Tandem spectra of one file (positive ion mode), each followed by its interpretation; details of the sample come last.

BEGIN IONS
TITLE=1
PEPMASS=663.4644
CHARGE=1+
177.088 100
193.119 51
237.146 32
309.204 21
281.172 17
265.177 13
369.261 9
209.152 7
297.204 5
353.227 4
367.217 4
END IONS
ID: Formula candidates: C33H68NaO11+, score 0.20. Retention 8.6 min.

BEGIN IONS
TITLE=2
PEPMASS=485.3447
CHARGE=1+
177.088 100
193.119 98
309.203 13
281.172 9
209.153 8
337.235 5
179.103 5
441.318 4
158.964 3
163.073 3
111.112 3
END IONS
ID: Unassigned. Retention 8.5 min.

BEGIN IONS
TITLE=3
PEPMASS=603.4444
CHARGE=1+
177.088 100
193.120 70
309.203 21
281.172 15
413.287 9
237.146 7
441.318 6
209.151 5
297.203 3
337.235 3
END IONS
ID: Not annotated. Retention 8.5 min.

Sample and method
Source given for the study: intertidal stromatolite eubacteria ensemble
MS platform: Q Exactive
Preparation in this study: Dried or wet substrate cores extracted with 100% methanol; reverse-phase C18 LC-MS/MS on Q Exactive, positive ESI.
Study design: Stromatolite substrate cores from an intertidal barrage pool were sampled in triplicate at flagged sites over two days, with a few samples from a second site. The study profiles metabolites by depth in the core and by pool region, paired with water DOM samples.
Material: stromatolite substrate core
Method: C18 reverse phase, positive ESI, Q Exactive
Extract: methanol (100%)
Core depth: top
Data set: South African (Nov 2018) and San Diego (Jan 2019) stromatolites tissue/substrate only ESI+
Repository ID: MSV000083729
